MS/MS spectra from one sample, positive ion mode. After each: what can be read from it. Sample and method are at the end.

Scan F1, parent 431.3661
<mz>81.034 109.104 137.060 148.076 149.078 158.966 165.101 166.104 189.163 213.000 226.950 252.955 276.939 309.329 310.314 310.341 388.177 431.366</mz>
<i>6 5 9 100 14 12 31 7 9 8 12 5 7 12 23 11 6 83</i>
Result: Ranked ion formulas (unconfirmed): C27H47N2O2+, score 0.09. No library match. Retention 470 s.

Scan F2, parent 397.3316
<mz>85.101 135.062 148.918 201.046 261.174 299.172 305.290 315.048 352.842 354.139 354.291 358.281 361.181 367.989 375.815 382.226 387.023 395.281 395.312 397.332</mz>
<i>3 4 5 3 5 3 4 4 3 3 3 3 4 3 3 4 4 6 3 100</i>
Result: Ion formula probably C24H45O4+. Another ion of the same compound would help confirm this. Retention 472 s.

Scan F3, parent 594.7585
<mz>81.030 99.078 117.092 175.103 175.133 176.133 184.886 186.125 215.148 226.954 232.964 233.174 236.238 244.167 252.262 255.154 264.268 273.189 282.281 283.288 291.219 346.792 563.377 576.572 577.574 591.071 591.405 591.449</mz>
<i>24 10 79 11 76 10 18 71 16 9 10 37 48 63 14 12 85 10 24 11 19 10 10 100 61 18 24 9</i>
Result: No formula scored well. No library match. Retention 536 s.

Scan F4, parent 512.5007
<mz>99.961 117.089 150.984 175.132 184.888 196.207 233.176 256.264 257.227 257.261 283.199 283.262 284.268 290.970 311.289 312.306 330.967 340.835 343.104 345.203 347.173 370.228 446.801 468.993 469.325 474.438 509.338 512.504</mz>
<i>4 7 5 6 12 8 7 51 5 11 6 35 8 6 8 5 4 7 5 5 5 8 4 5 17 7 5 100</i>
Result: Ion formula probably C32H66NO3+. A better scan would help confirm this. Retention 538 s.

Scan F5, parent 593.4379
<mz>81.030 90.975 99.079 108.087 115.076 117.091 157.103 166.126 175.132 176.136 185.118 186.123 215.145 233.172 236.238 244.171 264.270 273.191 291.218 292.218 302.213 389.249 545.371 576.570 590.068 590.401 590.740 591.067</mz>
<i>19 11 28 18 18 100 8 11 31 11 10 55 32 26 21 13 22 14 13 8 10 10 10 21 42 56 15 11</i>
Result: Fragments with one fitting formula: 115.076 C6H11O2+. No formula scored well. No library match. Retention 540 s.

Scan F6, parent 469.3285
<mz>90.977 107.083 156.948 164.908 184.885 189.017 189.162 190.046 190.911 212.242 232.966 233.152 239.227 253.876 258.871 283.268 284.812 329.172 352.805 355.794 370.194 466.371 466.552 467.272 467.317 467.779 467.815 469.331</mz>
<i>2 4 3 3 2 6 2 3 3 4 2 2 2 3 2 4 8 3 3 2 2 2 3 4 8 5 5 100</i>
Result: Ion formula C28H46NaO4+; adduct and structure open. Another ion of the same compound would help confirm this. Retention 543 s.

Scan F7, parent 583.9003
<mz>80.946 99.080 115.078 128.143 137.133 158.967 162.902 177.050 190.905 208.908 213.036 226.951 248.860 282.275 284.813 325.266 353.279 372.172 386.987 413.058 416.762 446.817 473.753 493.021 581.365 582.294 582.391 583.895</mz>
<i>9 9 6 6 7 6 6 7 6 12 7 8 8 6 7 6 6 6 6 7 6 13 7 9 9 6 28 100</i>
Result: Fragments with one fitting formula: 137.133 C10H17+, 128.143 C8H18N+. No formula scored well. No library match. Retention 562 s.

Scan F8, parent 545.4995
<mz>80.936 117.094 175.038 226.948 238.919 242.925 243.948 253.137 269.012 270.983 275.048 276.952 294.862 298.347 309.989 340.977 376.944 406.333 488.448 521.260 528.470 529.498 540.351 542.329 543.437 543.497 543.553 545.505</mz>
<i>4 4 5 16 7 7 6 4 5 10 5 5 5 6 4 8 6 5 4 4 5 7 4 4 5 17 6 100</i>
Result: Losses from the precursor: NH3 to 528.470. No formula scored well. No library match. Retention 599 s.

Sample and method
Instrument: impact
Study design: Fecal metabolomics of healthy rural infants sampled repeatedly over a series of study visits in a legume supplementation study. The design supports comparing metabolite profiles across study days within the same infants.
This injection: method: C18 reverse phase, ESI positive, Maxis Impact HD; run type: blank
Dataset: Malawi Legume Study
